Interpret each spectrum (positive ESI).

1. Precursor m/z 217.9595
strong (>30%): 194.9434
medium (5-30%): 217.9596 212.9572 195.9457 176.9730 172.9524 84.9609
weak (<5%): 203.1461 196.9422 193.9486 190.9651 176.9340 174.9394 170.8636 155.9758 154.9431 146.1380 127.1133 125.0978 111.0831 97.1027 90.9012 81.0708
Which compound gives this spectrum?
Reads as inorganic or metal-containing ion. RT = 40 s

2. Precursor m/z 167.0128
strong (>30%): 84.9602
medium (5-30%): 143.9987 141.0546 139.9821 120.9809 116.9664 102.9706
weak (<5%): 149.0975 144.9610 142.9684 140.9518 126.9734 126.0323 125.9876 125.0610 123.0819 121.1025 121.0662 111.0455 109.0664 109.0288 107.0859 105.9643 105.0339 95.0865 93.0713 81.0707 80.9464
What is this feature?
Reads as inorganic or metal-containing ion. RT = 42 s

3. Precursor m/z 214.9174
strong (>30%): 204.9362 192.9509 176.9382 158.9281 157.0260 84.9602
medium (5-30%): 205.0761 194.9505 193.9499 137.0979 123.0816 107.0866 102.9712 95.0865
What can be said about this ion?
Reads as inorganic or metal-containing ion. RT = 47 s

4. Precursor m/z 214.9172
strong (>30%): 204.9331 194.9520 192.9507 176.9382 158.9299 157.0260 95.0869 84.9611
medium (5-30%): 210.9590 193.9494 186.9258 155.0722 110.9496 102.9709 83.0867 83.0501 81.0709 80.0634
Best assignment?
Reads as inorganic or metal-containing ion. RT = 93 s

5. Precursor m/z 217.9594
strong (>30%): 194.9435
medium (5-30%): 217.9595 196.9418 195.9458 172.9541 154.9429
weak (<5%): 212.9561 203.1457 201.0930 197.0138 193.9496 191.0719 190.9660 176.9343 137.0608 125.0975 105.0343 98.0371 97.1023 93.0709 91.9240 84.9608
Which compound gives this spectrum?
Reads as inorganic or metal-containing ion. RT = 95 s

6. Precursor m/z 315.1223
strong (>30%): 149.0596 [C9H9O2+]
medium (5-30%): 150.0631 105.0338 [C7H5O+]
weak (<5%): 250.9421 232.9304
What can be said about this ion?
[M+H]+ of C18H18O5; probably Diethylene glycol dibenzoate, O=C(OCCOCCOC(=O)c1ccccc1)c1ccccc1 or a near isomer. RT = 158 s.
Possible structures for C18H18O5 [M+H]+ (probability): Diethylene glycol dibenzoate, O=C(OCCOCCOC(=O)c1ccccc1)c1ccccc1, p=0.42; other, p=0.58

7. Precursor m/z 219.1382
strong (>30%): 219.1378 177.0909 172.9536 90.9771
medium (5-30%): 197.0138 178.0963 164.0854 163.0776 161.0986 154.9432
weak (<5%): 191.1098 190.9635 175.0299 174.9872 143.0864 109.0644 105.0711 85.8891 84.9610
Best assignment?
The ion is C14H19O2+. A better scan would help confirm this. RT = 161 s

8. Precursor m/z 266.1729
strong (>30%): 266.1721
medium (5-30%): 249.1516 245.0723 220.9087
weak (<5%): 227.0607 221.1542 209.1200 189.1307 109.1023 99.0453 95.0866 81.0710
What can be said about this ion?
Tentative composition C13H25NNaO3+. This ion alone may not settle the call. RT = 225 s

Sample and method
Listed for the study as a whole: Homo sapiens, environmental samples
MS platform: Orbitrap (Q-Exactive)
Study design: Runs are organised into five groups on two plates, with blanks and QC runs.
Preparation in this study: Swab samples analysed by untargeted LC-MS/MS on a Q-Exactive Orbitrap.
Sample metadata: material: swab
Accession: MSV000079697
